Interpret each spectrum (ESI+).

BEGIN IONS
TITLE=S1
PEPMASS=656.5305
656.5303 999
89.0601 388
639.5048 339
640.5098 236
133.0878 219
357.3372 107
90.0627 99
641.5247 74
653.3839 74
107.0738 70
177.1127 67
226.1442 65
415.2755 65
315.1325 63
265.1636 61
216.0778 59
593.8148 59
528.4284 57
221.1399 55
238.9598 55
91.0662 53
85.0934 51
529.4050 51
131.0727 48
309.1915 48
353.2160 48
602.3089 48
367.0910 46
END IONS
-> Ion formula probably C34H74NO10+. Confidence 0.58. Retention 10.6 min.
Peak assignments: 226.1442 C12H20NO3+; 265.1636 C12H25O6+; 309.1915 C14H29O7+; 353.2160 C16H33O8+; 357.3372 C22H45O3+; 639.5048 C34H71O10+; 656.5303 C34H74NO10+ precursor

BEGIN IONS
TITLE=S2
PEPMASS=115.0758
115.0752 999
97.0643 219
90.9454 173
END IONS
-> C6H11O2+; most likely C6H10O2 as [M+H]+. No structure assigned. A better scan would help confirm this. Confidence 0.84. Retention 2.1 min.
Peak assignments: 97.0643 C6H9O+; 115.0752 C6H11O2+ precursor
Chance of each structure for C6H10O2 [M+H]+: Cyclopentanecarboxylic acid, O=C(O)C1CCCC1: 0.13; 5-Hexanolide, CC1CCCC(=O)O1: 0.04; Hexane-2,5-dione, CC(=O)CCC(C)=O: 0.04; Gamma-Caprolactone, CCC1CCC(=O)O1: 0.03; none of these: 0.76

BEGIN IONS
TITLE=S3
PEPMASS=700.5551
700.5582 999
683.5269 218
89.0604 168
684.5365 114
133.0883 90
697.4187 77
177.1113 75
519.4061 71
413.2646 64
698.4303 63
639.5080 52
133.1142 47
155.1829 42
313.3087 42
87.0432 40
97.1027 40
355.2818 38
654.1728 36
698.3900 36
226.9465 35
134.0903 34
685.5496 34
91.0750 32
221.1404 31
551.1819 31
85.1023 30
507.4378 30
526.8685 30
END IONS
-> Ion formula probably C36H78NO11+. Retention 10.5 min.

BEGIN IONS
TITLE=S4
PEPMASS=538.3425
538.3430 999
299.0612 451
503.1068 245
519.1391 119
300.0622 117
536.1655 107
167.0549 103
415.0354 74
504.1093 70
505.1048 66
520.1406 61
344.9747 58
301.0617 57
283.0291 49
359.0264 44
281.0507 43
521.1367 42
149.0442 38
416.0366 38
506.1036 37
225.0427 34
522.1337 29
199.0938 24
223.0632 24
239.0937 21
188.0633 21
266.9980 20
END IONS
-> Reads as siloxane background ion. Confidence 0.95. Retention 13.5 min.

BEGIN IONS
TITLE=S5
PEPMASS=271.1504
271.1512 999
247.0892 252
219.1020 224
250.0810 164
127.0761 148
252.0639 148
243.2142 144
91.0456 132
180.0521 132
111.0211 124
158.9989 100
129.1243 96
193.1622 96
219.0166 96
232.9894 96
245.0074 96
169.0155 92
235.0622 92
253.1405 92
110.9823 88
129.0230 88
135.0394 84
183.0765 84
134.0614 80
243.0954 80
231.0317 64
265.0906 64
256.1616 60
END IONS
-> Losses from the precursor: H2O to 253.1405. Fragments with one fitting formula: 127.0761 C7H11O2+. No formula scored well. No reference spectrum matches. Retention 2.1 min.

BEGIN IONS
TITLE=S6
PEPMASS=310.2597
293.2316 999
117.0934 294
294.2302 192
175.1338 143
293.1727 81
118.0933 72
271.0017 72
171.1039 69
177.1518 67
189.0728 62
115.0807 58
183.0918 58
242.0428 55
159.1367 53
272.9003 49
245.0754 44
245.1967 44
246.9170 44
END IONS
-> C15H36NO5+; most likely C15H32O5 as [M+NH4]+. No structure assigned. A better scan would help confirm this. Confidence 0.90. Retention 4.6 min.
Peak assignments: 159.1367 C9H19O2+; 293.2316 C15H33O5+
Chance of each structure for C15H32O5 [M+NH4]+: CCCOCC(C)OCC(C)OCC(C)OCC(C)O: 0.07; CC(C)OC(C)COC(C)COC(C)COC(C)CO: 0.04; 2-[2-[2-(2-propoxypropoxy)propoxy]propoxy]propan-1-ol, CCCOC(C)COC(C)COC(C)COC(C)CO (in silico): 0.04; CCCOCCCOCCCOCCCOCCCO (in silico): 0.03; CC(O)COC(C)COC(C)COC(C)COC(C)C: 0.03; none of these: 0.79

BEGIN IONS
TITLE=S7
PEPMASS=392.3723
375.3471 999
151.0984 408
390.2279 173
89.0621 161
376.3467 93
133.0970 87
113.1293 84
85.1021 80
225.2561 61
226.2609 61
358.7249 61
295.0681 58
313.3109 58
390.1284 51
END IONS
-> Losses from the precursor: NH3 to 375.3471. Fragments with one fitting formula: 85.1021 C6H13+. No formula scored well. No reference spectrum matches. Retention 10.8 min.

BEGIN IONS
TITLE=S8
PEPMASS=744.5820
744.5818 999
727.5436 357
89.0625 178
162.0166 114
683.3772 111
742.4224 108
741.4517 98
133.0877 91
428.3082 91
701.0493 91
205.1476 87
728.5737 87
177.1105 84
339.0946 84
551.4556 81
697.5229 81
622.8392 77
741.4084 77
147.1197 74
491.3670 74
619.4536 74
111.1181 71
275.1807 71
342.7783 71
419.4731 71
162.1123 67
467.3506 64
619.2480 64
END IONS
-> Ion formula probably C38H82NO12+. This spectrum alone may not be enough to confirm it. Retention 10.5 min.

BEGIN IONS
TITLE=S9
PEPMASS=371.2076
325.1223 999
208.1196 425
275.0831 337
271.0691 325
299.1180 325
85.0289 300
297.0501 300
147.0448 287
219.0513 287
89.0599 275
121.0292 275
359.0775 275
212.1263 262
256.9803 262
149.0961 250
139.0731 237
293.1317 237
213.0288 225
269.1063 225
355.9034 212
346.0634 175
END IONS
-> Fragments with one fitting formula: 89.0599 C4H9O2+, 85.0289 C4H5O2+. Commonly read as 89.0599 (polyethylene glycol unit), though other structures fit. No formula scored well. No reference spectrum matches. Retention 4.3 min.

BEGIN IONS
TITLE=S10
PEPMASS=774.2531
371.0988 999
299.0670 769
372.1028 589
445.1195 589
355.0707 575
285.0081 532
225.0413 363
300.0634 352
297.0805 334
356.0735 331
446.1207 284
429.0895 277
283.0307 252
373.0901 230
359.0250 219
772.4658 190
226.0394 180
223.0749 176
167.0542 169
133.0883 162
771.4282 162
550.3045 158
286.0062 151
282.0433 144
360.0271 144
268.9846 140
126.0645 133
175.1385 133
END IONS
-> Reads as siloxane background ion. Confidence 0.95. Retention 11.9 min.

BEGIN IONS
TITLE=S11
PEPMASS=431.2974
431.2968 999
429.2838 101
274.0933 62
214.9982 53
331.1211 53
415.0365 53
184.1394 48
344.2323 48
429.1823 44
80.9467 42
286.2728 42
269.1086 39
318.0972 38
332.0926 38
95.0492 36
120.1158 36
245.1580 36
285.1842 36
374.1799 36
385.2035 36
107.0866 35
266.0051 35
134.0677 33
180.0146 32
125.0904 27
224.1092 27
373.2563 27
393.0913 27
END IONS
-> Fragments with one fitting formula: 107.0866 C8H11+. No formula scored well. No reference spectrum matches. Retention 6.0 min.

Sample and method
Organism or sample type: Citrus sinensis
Instrument: maXis 4G
Run details: extract: ethanol (100%); material: leaf
Data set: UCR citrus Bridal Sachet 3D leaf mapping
